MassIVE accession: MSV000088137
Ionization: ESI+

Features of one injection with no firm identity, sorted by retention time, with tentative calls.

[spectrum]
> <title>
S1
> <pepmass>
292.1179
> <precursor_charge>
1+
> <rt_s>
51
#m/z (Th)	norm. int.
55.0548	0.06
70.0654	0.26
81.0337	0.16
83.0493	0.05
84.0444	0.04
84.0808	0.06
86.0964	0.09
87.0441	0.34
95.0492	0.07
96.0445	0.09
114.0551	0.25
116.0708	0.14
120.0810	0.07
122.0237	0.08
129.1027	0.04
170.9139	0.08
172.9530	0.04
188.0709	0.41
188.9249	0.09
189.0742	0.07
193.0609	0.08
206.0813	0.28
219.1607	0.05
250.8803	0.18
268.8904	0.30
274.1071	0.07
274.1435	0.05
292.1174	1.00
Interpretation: Tentative composition C15H18NO5+. This scan alone may not settle the call.
Peak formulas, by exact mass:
  292.1174 C15H18NO5+ (precursor)
  274.1071 C15H16NO4+ loss of H2O
  206.0813 C11H12NO3+ loss of C4H6O2
  188.0709 C11H10NO2+
  122.0237 C6H4NO2+
  120.0810 C8H10N+
  116.0708 C5H10NO2+
  114.0551 C5H8NO2+
  96.0445 C5H6NO+
  95.0492 C6H7O+
  87.0441 C4H7O2+
  86.0964 C5H12N+
  84.0808 C5H10N+
  84.0444 C4H6NO+
  83.0493 C5H7O+
  81.0337 C5H5O+
  70.0654 C4H8N+
  55.0548 C4H7+

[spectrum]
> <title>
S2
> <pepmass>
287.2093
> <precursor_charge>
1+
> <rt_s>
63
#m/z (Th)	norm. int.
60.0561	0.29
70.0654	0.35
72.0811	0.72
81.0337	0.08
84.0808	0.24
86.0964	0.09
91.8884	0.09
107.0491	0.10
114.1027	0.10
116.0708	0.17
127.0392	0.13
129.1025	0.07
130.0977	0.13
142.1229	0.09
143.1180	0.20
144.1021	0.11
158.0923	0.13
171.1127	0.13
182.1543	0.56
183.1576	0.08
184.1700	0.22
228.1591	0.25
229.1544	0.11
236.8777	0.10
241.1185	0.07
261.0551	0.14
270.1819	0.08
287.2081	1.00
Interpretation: Tentative composition C13H27N4O3+.
Peak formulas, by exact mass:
  287.2081 C13H27N4O3+ (precursor)
  270.1819 C13H24N3O3+ loss of NH3
  229.1544 C11H21N2O3+ loss of C2H6N2
  228.1591 C12H22NO3+ loss of CH5N3
  184.1700 C11H22NO+
  182.1543 C11H20NO+
  171.1127 C8H15N2O2+
  158.0923 C6H12N3O2+
  144.1021 C7H14NO2+
  143.1180 C7H15N2O+
  142.1229 C8H16NO+
  130.0977 C5H12N3O+
  129.1025 C6H13N2O+
  127.0392 C6H7O3+
  116.0708 C5H10NO2+
  114.1027 C5H12N3+
  107.0491 C7H7O+
  86.0964 C5H12N+
  84.0808 C5H10N+
  81.0337 C5H5O+
  72.0811 C4H10N+
  70.0654 C4H8N+

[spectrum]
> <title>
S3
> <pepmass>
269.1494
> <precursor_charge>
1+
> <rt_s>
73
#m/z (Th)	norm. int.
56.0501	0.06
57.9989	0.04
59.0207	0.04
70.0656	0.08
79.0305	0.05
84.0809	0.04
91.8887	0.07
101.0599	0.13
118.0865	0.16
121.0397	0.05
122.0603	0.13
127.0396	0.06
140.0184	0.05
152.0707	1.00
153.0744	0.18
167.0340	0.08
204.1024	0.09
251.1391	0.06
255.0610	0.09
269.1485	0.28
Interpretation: Tentative composition C13H21N2O4+.
Peak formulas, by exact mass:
  269.1485 C13H21N2O4+ (precursor)
  251.1391 C13H19N2O3+ loss of H2O
  204.1024 C12H14NO2+ loss of CH7NO2
  167.0340 C8H7O4+
  152.0707 C8H10NO2+
  127.0396 C6H7O3+
  122.0603 C7H8NO+
  121.0397 C6H5N2O+
  118.0865 C5H12NO2+
  101.0599 C5H9O2+
  84.0809 C5H10N+
  70.0656 C4H8N+
  56.0501 C3H6N+
Structure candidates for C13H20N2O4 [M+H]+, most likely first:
  Cc1ncc(CO)c(CNC(C(=O)O)C(C)C)c1O (0.32)
  not listed (0.68)

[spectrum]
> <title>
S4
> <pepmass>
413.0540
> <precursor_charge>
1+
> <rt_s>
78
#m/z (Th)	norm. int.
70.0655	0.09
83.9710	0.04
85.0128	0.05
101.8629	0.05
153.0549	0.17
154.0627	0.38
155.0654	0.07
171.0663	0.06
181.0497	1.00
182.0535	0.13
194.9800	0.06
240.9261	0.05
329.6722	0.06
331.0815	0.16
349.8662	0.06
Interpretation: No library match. Formula: undetermined. Small ions: 171.0663 C9H7N4+, 153.0549 C8H9O3+, 70.0655 C4H8N+.

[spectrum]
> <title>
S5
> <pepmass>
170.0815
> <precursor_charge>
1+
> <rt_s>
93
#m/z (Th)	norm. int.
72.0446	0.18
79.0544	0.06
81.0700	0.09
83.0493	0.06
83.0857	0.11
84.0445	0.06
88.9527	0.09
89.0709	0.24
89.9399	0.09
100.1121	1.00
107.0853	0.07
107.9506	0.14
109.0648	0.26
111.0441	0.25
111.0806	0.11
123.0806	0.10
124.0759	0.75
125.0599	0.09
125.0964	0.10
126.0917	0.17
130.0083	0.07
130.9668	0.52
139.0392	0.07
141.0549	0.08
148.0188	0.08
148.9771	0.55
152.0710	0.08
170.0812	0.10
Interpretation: Tentative composition C8H12NO3+. Much of the strong signal is not assigned to this ion.

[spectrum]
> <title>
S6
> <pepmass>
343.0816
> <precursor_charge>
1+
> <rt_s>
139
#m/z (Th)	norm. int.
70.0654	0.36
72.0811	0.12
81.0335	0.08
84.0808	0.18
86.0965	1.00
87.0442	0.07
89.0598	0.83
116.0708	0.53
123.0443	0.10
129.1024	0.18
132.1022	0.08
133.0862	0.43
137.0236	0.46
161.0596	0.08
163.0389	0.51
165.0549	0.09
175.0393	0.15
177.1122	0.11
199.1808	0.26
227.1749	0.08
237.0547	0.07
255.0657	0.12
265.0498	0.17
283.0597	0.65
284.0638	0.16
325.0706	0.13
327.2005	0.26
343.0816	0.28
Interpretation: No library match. Formula: undetermined. Losses from the precursor: H2O to 325.0706, C2H4O2 to 283.0597. Small ions: 133.0862 C6H13O3+, 132.1022 C6H14NO2+, 129.1024 C6H13N2O+, 123.0443 C7H7O2+, 116.0708 C5H10NO2+, 89.0598 C4H9O2+, 87.0442 C4H7O2+, 86.0965 C5H12N+, 84.0808 C5H10N+, 81.0335 C5H5O+, 72.0811 C4H10N+, 70.0654 C4H8N+.

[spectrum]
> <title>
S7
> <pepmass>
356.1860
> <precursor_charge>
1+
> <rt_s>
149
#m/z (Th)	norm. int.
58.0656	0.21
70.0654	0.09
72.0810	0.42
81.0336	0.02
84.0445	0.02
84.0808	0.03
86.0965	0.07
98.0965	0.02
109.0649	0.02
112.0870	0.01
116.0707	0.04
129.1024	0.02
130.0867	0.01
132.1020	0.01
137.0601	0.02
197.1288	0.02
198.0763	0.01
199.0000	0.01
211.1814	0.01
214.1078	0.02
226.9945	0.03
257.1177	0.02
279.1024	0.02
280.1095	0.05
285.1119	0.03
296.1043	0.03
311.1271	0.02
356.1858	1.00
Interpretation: The ion is C21H26NO4+. This scan alone may not settle the call.
Peak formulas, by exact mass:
  356.1858 C21H26NO4+ (precursor)
  311.1271 C19H19O4+ loss of C2H7N
  285.1119 C17H17O4+ loss of C4H9N
  280.1095 C18H16O3+•
  279.1024 C18H15O3+ loss of C3H11NO
  257.1177 C16H17O3+ loss of C5H9NO
  214.1078 C10H16NO4+
  116.0707 C5H10NO2+
  98.0965 C6H12N+
  86.0965 C5H12N+
  84.0808 C5H10N+
  81.0336 C5H5O+
  72.0810 C4H10N+
  70.0654 C4H8N+
  58.0656 C3H8N+

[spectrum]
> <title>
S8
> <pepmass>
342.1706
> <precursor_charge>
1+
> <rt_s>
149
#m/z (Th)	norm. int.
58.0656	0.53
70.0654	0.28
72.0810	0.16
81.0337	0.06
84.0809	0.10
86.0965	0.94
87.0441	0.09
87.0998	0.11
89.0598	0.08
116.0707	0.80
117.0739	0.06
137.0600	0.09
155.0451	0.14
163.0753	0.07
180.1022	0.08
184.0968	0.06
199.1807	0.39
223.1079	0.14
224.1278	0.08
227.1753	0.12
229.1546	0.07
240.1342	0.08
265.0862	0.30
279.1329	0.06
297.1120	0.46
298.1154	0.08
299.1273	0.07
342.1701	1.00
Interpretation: Likely formula C20H24NO4 ([M]+, ion C20H24NO4+).
Peak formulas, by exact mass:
  342.1701 C20H24NO4+ (precursor)
  299.1273 C18H19O4+ loss of C2H5N
  297.1120 C18H17O4+ loss of C2H7N
  265.0862 C17H13O3+ loss of C3H11NO
  224.1278 C12H18NO3+
  184.0968 C9H14NO3+
  180.1022 C10H14NO2+
  163.0753 C10H11O2+
  137.0600 C8H9O2+
  116.0707 C5H10NO2+
  87.0441 C4H7O2+
  86.0965 C5H12N+
  84.0809 C5H10N+
  81.0337 C5H5O+
  72.0810 C4H10N+
  70.0654 C4H8N+
  58.0656 C3H8N+
Structure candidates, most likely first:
  Magnoflorine, COc1cc2c3c(c1[O-])-c1c(ccc(OC)c1O)CC3[N+](C)(C)CC2 as [M]+ (0.11)
  COc1cc2c(cc1O)CC1c3c(cc(O)c(OC)c3-2)CC[N+]1(C)C as [M]+ (0.07)
  CCN1CCc2cc(OC)c(O)c3c2C1Cc1cc(O)c(OC)cc1-3 as [M+H]+ (0.06)
  COc1ccc2c(c1O)-c1c(OC)c(O)cc3c1C(C2)[N+](C)(C)CC3 as [M]+ (0.05)
  COc1cc2c3c(c1O)-c1c(ccc(O)c1OC)CC3[N+](C)(C)CC2 as [M]+ (0.04)
  not listed (0.67)

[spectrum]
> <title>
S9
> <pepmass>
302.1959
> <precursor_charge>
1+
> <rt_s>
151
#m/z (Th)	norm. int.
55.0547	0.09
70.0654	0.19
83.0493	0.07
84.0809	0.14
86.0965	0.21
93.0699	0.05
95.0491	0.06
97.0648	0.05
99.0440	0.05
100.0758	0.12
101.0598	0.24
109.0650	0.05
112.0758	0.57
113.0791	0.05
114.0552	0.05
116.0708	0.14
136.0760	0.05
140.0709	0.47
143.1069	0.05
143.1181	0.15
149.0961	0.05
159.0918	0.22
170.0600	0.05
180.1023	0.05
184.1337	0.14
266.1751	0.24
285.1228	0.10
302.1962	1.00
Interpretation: Tentative composition C15H28NO5+. This scan alone may not settle the call.
Peak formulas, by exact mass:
  302.1962 C15H28NO5+ (precursor)
  266.1751 C15H24NO3+ loss of 2 H2O
  184.1337 C10H18NO2+
  149.0961 C10H13O+
  143.1069 C8H15O2+
  140.0709 C7H10NO2+
  136.0760 C8H10NO+
  116.0708 C5H10NO2+
  114.0552 C5H8NO2+
  112.0758 C6H10NO+
  109.0650 C7H9O+
  101.0598 C5H9O2+
  100.0758 C5H10NO+
  99.0440 C5H7O2+
  97.0648 C6H9O+
  95.0491 C6H7O+
  93.0699 C7H9+
  86.0965 C5H12N+
  84.0809 C5H10N+
  83.0493 C5H7O+
  70.0654 C4H8N+
  55.0547 C4H7+

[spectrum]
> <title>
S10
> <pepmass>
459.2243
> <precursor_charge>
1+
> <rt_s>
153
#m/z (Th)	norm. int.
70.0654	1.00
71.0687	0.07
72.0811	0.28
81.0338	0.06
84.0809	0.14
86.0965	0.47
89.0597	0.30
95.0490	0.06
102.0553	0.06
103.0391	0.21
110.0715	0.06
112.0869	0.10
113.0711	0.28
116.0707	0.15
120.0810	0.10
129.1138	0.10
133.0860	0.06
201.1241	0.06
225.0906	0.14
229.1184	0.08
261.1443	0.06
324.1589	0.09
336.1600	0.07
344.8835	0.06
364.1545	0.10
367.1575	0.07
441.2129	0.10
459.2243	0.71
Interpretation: Tentative composition C23H31N4O6+. This scan alone may not settle the call.
Peak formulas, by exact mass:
  459.2243 C23H31N4O6+ (precursor)
  441.2129 C23H29N4O5+ loss of H2O
  364.1545 C22H22NO4+ loss of CH9N3O2
  336.1600 C21H22NO3+
  324.1589 C20H22NO3+
  261.1443 C11H21N2O5+
  229.1184 C10H17N2O4+
  225.0906 C15H13O2+
  201.1241 C9H17N2O3+
  129.1138 C5H13N4+
  120.0810 C8H10N+
  116.0707 C5H10NO2+
  113.0711 C5H9N2O+
  112.0869 C5H10N3+
  110.0715 C5H8N3+
  103.0391 C4H7O3+
  102.0553 C4H8NO2+
  95.0490 C6H7O+
  86.0965 C5H12N+
  84.0809 C5H10N+
  81.0338 C5H5O+
  72.0811 C4H10N+
  70.0654 C4H8N+

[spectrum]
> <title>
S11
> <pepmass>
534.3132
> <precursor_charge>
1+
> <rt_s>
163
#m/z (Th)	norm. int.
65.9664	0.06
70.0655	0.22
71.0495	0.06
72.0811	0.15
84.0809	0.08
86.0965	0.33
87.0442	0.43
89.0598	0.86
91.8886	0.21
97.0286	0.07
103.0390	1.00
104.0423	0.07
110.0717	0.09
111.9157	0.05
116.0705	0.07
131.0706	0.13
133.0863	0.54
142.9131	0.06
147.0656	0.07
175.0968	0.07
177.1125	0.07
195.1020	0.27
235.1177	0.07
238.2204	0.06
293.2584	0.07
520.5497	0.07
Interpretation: Tentative composition C22H48NO13+.
Peak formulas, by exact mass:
  235.1177 C10H19O6+
  195.1020 C11H15O3+
  177.1125 C8H17O4+
  175.0968 C8H15O4+
  147.0656 C6H11O4+
  133.0863 C6H13O3+
  131.0706 C6H11O3+
  103.0390 C4H7O3+
  97.0286 C5H5O2+
  89.0598 C4H9O2+
  87.0442 C4H7O2+
  71.0495 C4H7O+

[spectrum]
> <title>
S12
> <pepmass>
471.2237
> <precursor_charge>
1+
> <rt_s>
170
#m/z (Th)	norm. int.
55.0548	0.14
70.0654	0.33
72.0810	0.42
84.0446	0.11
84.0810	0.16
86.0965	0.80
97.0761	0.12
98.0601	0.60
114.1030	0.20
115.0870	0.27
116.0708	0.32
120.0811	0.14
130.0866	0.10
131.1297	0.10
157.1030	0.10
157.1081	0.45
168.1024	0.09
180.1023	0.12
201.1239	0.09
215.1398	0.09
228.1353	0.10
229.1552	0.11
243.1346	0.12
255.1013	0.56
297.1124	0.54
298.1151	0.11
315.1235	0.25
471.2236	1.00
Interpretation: Tentative composition C24H31N4O6+. Another ion of the same compound would help confirm this.
Peak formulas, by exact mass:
  471.2236 C24H31N4O6+ (precursor)
  315.1235 C18H19O5+
  297.1124 C18H17O4+
  255.1013 C16H15O3+
  243.1346 C11H19N2O4+
  229.1552 C11H21N2O3+
  228.1353 C10H18N3O3+
  215.1398 C10H19N2O3+
  201.1239 C9H17N2O3+
  180.1023 C10H14NO2+
  168.1024 C9H14NO2+
  157.1081 C6H13N4O+
  131.1297 C5H15N4+
  130.0866 C6H12NO2+
  120.0811 C8H10N+
  116.0708 C5H10NO2+
  115.0870 C5H11N2O+
  114.1030 C5H12N3+
  98.0601 C5H8NO+
  97.0761 C5H9N2+
  86.0965 C5H12N+
  84.0810 C5H10N+
  84.0446 C4H6NO+
  72.0810 C4H10N+
  70.0654 C4H8N+
  55.0548 C4H7+

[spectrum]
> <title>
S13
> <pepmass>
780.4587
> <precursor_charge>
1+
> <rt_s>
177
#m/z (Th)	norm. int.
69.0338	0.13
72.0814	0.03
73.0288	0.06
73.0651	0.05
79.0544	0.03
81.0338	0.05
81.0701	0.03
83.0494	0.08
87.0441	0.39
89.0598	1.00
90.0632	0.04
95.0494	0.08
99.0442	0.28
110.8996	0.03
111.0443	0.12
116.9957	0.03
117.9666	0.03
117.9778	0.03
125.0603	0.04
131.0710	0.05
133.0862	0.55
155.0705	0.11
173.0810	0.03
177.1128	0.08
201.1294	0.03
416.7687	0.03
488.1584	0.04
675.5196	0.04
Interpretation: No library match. Formula: undetermined. Small ions: 155.0705 C8H11O3+, 133.0862 C6H13O3+, 111.0443 C6H7O2+, 99.0442 C5H7O2+, 95.0494 C6H7O+, 89.0598 C4H9O2+, 87.0441 C4H7O2+, 83.0494 C5H7O+, 73.0288 C3H5O2+, 69.0338 C4H5O+.

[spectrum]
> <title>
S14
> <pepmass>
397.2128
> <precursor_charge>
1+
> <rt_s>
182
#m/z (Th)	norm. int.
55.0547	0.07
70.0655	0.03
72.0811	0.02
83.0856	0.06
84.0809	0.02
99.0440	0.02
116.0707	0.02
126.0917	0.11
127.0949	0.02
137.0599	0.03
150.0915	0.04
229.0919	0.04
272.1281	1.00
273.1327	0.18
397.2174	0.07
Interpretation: Tentative composition C23H29N2O4+.
Peak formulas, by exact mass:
  272.1281 C16H18NO3+
  126.0917 C7H12NO+
  83.0856 C6H11+
  55.0547 C4H7+

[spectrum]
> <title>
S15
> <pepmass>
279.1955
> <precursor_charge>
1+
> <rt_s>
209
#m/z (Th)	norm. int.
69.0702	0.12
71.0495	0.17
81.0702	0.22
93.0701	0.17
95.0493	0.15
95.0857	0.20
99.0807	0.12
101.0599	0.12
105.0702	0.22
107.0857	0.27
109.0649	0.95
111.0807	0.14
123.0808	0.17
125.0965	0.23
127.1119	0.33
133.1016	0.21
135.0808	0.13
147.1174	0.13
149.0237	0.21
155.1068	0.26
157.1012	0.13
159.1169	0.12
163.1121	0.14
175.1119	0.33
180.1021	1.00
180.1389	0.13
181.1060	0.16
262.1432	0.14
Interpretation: The ion is C17H27O3+.
Peak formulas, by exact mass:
  175.1119 C12H15O+
  163.1121 C11H15O+
  159.1169 C12H15+
  155.1068 C9H15O2+
  147.1174 C11H15+
  135.0808 C9H11O+
  133.1016 C10H13+
  127.1119 C8H15O+
  125.0965 C8H13O+
  123.0808 C8H11O+
  111.0807 C7H11O+
  109.0649 C7H9O+
  107.0857 C8H11+
  105.0702 C8H9+
  101.0599 C5H9O2+
  99.0807 C6H11O+
  95.0857 C7H11+
  95.0493 C6H7O+
  93.0701 C7H9+
  81.0702 C6H9+
  71.0495 C4H7O+
  69.0702 C5H9+

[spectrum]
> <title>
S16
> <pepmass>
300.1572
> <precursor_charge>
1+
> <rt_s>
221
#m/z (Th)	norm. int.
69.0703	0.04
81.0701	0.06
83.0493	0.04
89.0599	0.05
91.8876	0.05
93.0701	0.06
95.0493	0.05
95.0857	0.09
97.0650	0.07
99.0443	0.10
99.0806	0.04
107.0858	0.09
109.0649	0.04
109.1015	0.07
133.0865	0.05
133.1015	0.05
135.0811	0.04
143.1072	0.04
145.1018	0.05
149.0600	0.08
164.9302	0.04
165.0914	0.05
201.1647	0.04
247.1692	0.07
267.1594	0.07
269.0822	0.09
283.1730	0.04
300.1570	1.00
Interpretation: [M+Na]+ of C16H23NO3; best candidate, uncertain: O=C(CCCCc1ccc(O)c(O)c1)N1CCCCC1. Another ion of the same compound would help confirm this.
Peak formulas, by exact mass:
  300.1570 C16H23NNaO3+ (precursor)
  247.1692 C16H23O2+ loss of NNaO
  201.1647 C15H21+ loss of CH2NNaO3
  165.0914 C10H13O2+
  149.0600 C9H9O2+
  145.1018 C11H13+
  143.1072 C8H15O2+
  135.0811 C9H11O+
  133.1015 C10H13+
  109.1015 C8H13+
  109.0649 C7H9O+
  107.0858 C8H11+
  99.0806 C6H11O+
  99.0443 C5H7O2+
  97.0650 C6H9O+
  95.0857 C7H11+
  95.0493 C6H7O+
  93.0701 C7H9+
  83.0493 C5H7O+
  81.0701 C6H9+
  69.0703 C5H9+

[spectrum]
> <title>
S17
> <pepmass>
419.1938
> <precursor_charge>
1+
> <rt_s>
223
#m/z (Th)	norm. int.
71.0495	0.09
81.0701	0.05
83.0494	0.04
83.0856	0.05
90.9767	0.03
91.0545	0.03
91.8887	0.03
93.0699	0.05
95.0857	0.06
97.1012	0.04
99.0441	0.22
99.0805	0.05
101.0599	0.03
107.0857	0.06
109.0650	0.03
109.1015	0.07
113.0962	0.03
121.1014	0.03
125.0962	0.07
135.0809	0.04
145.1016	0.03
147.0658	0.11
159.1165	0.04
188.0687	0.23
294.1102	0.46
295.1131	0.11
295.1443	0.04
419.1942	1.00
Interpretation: Tentative composition C23H28N2NaO4+. Another ion of the same compound would help confirm this.
Peak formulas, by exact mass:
  419.1942 C23H28N2NaO4+ (precursor)
  295.1443 C18H19N2O2+
  294.1102 C16H17NNaO3+
  188.0687 C9H11NNaO2+
  159.1165 C12H15+
  147.0658 C6H11O4+
  145.1016 C11H13+
  135.0809 C9H11O+
  125.0962 C8H13O+
  121.1014 C9H13+
  113.0962 C7H13O+
  109.1015 C8H13+
  109.0650 C7H9O+
  107.0857 C8H11+
  101.0599 C5H9O2+
  99.0805 C6H11O+
  99.0441 C5H7O2+
  97.1012 C7H13+
  95.0857 C7H11+
  93.0699 C7H9+
  91.0545 C7H7+
  83.0856 C6H11+
  83.0494 C5H7O+
  81.0701 C6H9+
  71.0495 C4H7O+

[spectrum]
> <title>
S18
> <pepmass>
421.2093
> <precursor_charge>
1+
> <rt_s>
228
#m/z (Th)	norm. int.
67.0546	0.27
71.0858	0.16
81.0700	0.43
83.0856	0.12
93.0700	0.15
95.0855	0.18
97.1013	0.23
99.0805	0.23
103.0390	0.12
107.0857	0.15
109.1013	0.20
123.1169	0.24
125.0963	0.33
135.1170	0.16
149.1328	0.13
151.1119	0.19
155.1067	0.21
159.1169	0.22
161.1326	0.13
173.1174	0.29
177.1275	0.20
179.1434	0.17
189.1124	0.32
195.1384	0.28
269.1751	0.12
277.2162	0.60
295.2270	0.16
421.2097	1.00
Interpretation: Likely formula C23H30N2O4 ([M+Na]+, ion C23H30N2NaO4+). Another ion of the same compound would help confirm this.
Peak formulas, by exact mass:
  421.2097 C23H30N2NaO4+ (precursor)
  269.1751 C15H25O4+
  195.1384 C12H19O2+
  189.1124 C9H17O4+
  179.1434 C12H19O+
  177.1275 C12H17O+
  173.1174 C9H17O3+
  161.1326 C12H17+
  159.1169 C12H15+
  155.1067 C9H15O2+
  151.1119 C10H15O+
  149.1328 C11H17+
  135.1170 C10H15+
  125.0963 C8H13O+
  123.1169 C9H15+
  109.1013 C8H13+
  107.0857 C8H11+
  103.0390 C4H7O3+
  99.0805 C6H11O+
  97.1013 C7H13+
  95.0855 C7H11+
  93.0700 C7H9+
  83.0856 C6H11+
  81.0700 C6H9+
  71.0858 C5H11+
  67.0546 C5H7+

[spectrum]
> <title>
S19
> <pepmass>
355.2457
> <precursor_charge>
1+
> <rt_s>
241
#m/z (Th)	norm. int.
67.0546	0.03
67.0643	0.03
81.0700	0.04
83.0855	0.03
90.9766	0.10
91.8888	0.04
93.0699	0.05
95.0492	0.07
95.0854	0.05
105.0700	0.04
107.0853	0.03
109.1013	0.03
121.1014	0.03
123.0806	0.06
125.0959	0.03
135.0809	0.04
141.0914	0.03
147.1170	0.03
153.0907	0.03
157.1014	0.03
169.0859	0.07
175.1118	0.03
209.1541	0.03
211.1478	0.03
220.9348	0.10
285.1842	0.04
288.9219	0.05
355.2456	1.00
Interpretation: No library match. Formula: undetermined. Small ions: 157.1014 C12H13+, 147.1170 C11H15+, 141.0914 C8H13O2+, 135.0809 C9H11O+, 125.0959 C8H13O+, 123.0806 C8H11O+, 121.1014 C9H13+, 109.1013 C8H13+, 107.0853 C8H11+, 105.0700 C8H9+, 95.0854 C7H11+, 95.0492 C6H7O+, 93.0699 C7H9+, 83.0855 C6H11+, 81.0700 C6H9+, 67.0546 C5H7+.
